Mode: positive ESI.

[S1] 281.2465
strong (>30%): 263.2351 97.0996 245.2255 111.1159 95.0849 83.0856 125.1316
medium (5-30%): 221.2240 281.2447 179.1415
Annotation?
Likely formula C18H32O2 ([M+H]+, ion C18H33O2+). Class: Fatty Acyls. Confidence 0.83. tR 7.3 min.
Peak assignments: 281.2447: C18H33O2+ precursor; 263.2351: C18H31O+; 245.2255: C18H29+; 221.2240: C16H29+; 179.1415: C12H19O+; 125.1316: C9H17+; 111.1159: C8H15+; 97.0996: C7H13+; 95.0849: C7H11+; 83.0856: C6H11+

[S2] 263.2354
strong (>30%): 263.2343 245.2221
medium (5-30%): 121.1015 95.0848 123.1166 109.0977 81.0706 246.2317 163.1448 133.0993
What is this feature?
Composition C18H31O+; not identified further. tR 7.3 min.

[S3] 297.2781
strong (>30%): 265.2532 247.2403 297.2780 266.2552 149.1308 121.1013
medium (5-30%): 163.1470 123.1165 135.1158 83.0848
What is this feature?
Composition C19H37O2+; not identified further. Confidence 1.00. tR 7.3 min.
Peak assignments: 297.2780: C19H37O2+ precursor; 247.2403: C18H31+; 163.1470: C12H19+; 149.1308: C11H17+; 135.1158: C10H15+; 123.1165: C9H15+; 121.1013: C9H13+; 83.0848: C6H11+

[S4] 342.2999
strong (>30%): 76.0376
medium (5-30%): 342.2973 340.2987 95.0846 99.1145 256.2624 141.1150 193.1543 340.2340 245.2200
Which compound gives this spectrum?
[M+H]+ of C20H39NO3; a weak lead is N-octadecanoyl-glycine, CCCCCCCCCCCCCCCCCC(=O)NCC(=O)O or something close to it. Class: Carboxylic acids and derivatives. Confidence 0.57. tR 7.3 min.
Peak assignments: 342.2973: C20H40NO3+ precursor; 256.2624: C16H34NO+; 95.0846: C7H11+; 76.0376: C2H6NO2+
Possible structures for C20H39NO3 [M+H]+ (probability): N-octadecanoyl-glycine, CCCCCCCCCCCCCCCCCC(=O)NCC(=O)O (0.33); not listed (0.67)

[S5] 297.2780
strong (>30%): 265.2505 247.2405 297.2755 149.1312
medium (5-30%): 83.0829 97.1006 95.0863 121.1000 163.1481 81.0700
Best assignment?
Tentatively the lipid FA 18:1 methyl ester (C19H36O2, [M+H]+). Confidence 0.53. tR 7.4 min.
Peak assignments: 297.2755: C19H37O2+ precursor; 265.2505: C18H33O+; 247.2405: C18H31+; 163.1481: C12H19+; 149.1312: C11H17+; 121.1000: C9H13+; 97.1006: C7H13+; 81.0700: C6H9+

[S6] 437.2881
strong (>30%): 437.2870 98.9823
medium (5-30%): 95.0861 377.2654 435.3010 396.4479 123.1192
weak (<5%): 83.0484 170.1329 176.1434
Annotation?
Best ion formula, uncertain: C25H41O6+. A better scan would help confirm this. tR 7.4 min.

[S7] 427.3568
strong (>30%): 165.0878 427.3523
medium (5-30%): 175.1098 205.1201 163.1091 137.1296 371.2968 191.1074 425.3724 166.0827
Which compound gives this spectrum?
Likely formula C29H46O2 ([M+H]+, ion C29H47O2+). tR 7.4 min.

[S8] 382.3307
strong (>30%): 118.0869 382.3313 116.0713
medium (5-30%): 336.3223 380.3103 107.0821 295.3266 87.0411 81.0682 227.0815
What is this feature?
Composition C23H44NO3+; not identified further. tR 7.4 min.

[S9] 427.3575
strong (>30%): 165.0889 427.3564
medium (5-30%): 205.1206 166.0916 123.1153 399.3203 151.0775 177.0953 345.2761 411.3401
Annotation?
Best ion formula, uncertain: C29H47O2+. Confidence 0.57. tR 7.4 min.
Peak assignments: 427.3564: C29H47O2+ precursor; 399.3203: C27H43O2+; 345.2761: C23H37O2+; 205.1206: C13H17O2+; 165.0889: C10H13O2+; 123.1153: C9H15+
Possible structures for C29H46O2 [M+H]+ (probability): CC(C)=CCCC(C)=CCCC(C)CCCC1(C)CCc2c(C)c(O)c(C)c(C)c2O1 (0.19); C=CC(C(C)CCC=C(C)CCCC(C)C)C1(C)CCc2c(C)c(O)c(C)c(C)c2O1 (0.05); not listed (0.76)

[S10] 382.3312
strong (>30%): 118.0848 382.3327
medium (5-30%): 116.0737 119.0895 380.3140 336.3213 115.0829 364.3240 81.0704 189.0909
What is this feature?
Probably FA 18:1 amide of valine, C23H43NO3, as [M+H]+. Confidence 0.74. tR 7.4 min.
Peak assignments: 382.3327: C23H44NO3+ precursor; 336.3213: C22H42NO+; 118.0848: C5H12NO2+; 81.0704: C6H9+

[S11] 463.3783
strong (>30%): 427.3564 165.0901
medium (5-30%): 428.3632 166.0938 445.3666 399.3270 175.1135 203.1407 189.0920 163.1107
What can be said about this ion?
[M+H]+ of C29H50O4; a weak lead is Cc1c(C)c2c(c(C)c1O)CCC(C)(CCCC(C)CCCC(C)(O)CCCC(C)(C)O)O2 or something close to it. Confidence 0.50. tR 7.4 min.
Peak assignments: 445.3666: C29H49O3+; 427.3564: C29H47O2+; 203.1407: C14H19O+; 165.0901: C10H13O2+; 163.1107: C11H15O+
Possible structures for C29H50O4 [M+H]+ (probability): Cc1c(C)c2c(c(C)c1O)CCC(C)(CCCC(C)CCCC(C)(O)CCCC(C)(C)O)O2 (0.37); CC1=C(C)C(=O)C(CCC(C)(O)CCCC(C)CCCC(C)CCCC(C)(C)O)=C(C)C1=O (0.10); Cc1c(C)c2c(c(C)c1O)CCC(C)(CCCC(C)CC(O)CC(C)CCCC(C)(C)O)O2 (0.09); Cc1c(C)c2c(c(C)c1O)CC(O)C(C)(CCCC(C)CCCC(C)CCCC(C)CO)O2 (in silico) (0.04); not listed (0.40)

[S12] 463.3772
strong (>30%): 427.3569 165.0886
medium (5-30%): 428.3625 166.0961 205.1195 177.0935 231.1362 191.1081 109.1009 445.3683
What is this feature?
[M+H]+ of C29H50O4; a weak lead is Cc1c(C)c2c(c(C)c1O)CCC(C)(CCCC(C)CCCC(C)(O)CCCC(C)(C)O)O2 or something close to it. Confidence 0.51. tR 7.5 min.
Peak assignments: 427.3569: C29H47O2+; 231.1362: C15H19O2+; 205.1195: C13H17O2+; 165.0886: C10H13O2+; 109.1009: C8H13+
Possible structures for C29H50O4 [M+H]+ (probability): Cc1c(C)c2c(c(C)c1O)CCC(C)(CCCC(C)CCCC(C)(O)CCCC(C)(C)O)O2 (0.37); CC1=C(C)C(=O)C(CCC(C)(O)CCCC(C)CCCC(C)CCCC(C)(C)O)=C(C)C1=O (0.10); Cc1c(C)c2c(c(C)c1O)CCC(C)(CCCC(C)CC(O)CC(C)CCCC(C)(C)O)O2 (0.09); Cc1c(C)c2c(c(C)c1O)CC(O)C(C)(CCCC(C)CCCC(C)CCCC(C)CO)O2 (in silico) (0.04); not listed (0.40)

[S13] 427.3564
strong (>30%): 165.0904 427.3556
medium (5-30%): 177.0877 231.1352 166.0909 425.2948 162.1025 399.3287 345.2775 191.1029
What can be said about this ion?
Likely formula C29H46O2 ([M+H]+, ion C29H47O2+). Confidence 0.81. tR 7.5 min.
Peak assignments: 427.3556: C29H47O2+ precursor; 345.2775: C23H37O2+; 231.1352: C15H19O2+; 165.0904: C10H13O2+
Possible structures for C29H46O2 [M+H]+ (probability): CC(C)=CCCC(C)=CCCC(C)CCCC1(C)CCc2c(C)c(O)c(C)c(C)c2O1 (0.17); Cc1c(C)c2c(c(C)c1O)CCC(C)(CCCC(C)CC=CC(C)C=CCC(C)C)O2 (0.17); C=CC(C(C)CCC=C(C)CCCC(C)C)C1(C)CCc2c(C)c(O)c(C)c(C)c2O1 (0.04); not listed (0.62)

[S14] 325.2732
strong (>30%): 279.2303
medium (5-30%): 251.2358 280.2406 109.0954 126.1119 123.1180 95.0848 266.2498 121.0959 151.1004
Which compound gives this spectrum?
Best ion formula, uncertain: C20H37O3+. Confidence 0.78. tR 7.5 min.
Peak assignments: 279.2303: C18H31O2+; 251.2358: C17H31O+; 95.0848: C7H11+

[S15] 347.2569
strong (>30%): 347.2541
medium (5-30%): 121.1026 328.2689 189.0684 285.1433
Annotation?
Best ion formula, uncertain: C20H36NaO3+. This ion alone may not settle the call. tR 7.5 min.

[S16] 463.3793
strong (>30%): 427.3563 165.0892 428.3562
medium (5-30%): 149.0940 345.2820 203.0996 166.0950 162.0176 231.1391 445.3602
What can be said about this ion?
Composition C29H51O4+; not identified further. A better scan would help confirm this. Confidence 0.96. tR 7.5 min.
Peak assignments: 427.3563: C29H47O2+; 165.0892: C10H13O2+; 149.0940: C10H13O+

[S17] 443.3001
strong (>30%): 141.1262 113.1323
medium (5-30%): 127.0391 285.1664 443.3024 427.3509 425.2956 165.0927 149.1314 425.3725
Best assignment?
By mass alone: 149.1314 C11H17+, 113.1323 C8H17+. Formula: undetermined. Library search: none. tR 7.5 min.

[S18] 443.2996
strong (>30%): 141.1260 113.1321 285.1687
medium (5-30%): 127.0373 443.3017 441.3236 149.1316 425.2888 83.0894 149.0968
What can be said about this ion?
By mass alone: 149.1316 C11H17+, 113.1321 C8H17+. Formula: undetermined. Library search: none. tR 7.5 min.

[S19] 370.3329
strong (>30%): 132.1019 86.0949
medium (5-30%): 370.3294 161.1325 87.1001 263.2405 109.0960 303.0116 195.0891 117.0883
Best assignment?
Composition C22H44NO3+; not identified further. A better scan would help confirm this. Confidence 0.96. tR 7.5 min.
Peak assignments: 370.3294: C22H44NO3+ precursor; 161.1325: C12H17+; 132.1019: C6H14NO2+; 86.0949: C5H12N+

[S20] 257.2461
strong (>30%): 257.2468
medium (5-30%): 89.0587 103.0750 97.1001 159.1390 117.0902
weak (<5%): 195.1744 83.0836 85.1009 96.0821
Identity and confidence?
Likely formula C16H32O2 ([M+H]+, ion C16H33O2+). Confidence 0.90. tR 7.6 min.
Peak assignments: 257.2468: C16H33O2+ precursor; 195.1744: C13H23O+; 117.0902: C6H13O2+; 103.0750: C5H11O2+; 97.1001: C7H13+; 85.1009: C6H13+; 83.0836: C6H11+
Possible structures for C16H32O2 [M+H]+ (probability): Methyl pentadecanoate, CCCCCCCCCCCCCCC(=O)OC (0.10); Ethyl myristate, CCCCCCCCCCCCCC(=O)OCC (0.04); 9,13-dimethyltetradecanoic acid, CC(C)CCCC(C)CCCCCCCC(=O)O (0.03); not listed (0.83)

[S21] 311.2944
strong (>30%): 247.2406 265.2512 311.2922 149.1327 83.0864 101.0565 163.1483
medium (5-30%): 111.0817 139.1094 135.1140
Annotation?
Probably FA 18:1 ethyl ester, C20H38O2, as [M+H]+. Confidence 0.88. tR 7.6 min.
Peak assignments: 311.2922: C20H39O2+ precursor; 265.2512: C18H33O+; 247.2406: C18H31+; 139.1094: C9H15O+

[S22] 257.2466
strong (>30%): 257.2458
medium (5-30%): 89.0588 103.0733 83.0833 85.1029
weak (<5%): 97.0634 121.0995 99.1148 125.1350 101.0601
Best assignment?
Composition C16H33O2+; not identified further. tR 7.6 min.

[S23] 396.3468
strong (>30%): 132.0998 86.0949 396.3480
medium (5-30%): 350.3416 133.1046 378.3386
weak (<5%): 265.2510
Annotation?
Likely formula C24H45NO3 ([M+H]+, ion C24H46NO3+). Confidence 0.96. tR 7.6 min.
Peak assignments: 396.3480: C24H46NO3+ precursor; 350.3416: C23H44NO+; 265.2510: C18H33O+; 132.0998: C6H14NO2+; 86.0949: C5H12N+

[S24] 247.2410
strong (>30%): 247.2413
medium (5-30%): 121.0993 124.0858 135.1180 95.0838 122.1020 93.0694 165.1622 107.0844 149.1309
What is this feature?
Composition C18H31+; not identified further. A better scan would help confirm this. tR 7.6 min.

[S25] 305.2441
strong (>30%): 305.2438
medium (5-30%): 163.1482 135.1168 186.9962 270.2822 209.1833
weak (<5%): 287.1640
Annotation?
Composition C18H34NaO2+; not identified further. This ion alone may not settle the call. tR 7.7 min.

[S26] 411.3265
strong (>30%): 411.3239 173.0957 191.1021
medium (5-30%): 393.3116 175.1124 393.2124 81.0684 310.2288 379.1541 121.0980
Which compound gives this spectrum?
Best ion formula, uncertain: C28H43O2+. tR 7.7 min.

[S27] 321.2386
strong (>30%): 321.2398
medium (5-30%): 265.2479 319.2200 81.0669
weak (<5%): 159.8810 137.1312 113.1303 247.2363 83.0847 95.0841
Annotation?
Best ion formula, uncertain: C18H34NaO3+. A better scan would help confirm this. tR 7.7 min.

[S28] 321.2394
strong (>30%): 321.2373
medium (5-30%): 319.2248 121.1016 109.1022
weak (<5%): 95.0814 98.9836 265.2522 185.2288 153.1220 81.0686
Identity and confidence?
Best ion formula, uncertain: C18H34NaO3+. A better scan would help confirm this. tR 7.7 min.

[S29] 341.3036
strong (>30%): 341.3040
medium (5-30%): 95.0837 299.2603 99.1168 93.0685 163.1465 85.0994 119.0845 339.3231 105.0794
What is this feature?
Best ion formula, uncertain: C21H41O3+. Confidence 0.75. tR 7.8 min.
Peak assignments: 341.3040: C21H41O3+ precursor; 163.1465: C12H19+; 119.0845: C9H11+; 99.1168: C7H15+; 95.0837: C7H11+; 93.0685: C7H9+; 85.0994: C6H13+

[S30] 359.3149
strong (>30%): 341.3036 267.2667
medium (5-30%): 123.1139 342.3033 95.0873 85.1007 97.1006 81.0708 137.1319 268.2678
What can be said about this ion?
Probably MG 18:0, C21H42O4, as [M+H]+. Confidence 0.76. tR 7.8 min.
Peak assignments: 341.3036: C21H41O3+; 267.2667: C18H35O+; 137.1319: C10H17+; 97.1006: C7H13+; 85.1007: C6H13+

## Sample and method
Organism: Homo sapiens
Instrument: maXis impact HD
Study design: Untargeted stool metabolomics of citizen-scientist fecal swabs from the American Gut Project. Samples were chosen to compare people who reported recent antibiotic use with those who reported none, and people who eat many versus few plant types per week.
Extract: 90% ethanol-water
Method: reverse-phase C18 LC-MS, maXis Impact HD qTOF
Material: stool (fecal swab)
Study: American Gut Phase 1 - Metabolomics
MassIVE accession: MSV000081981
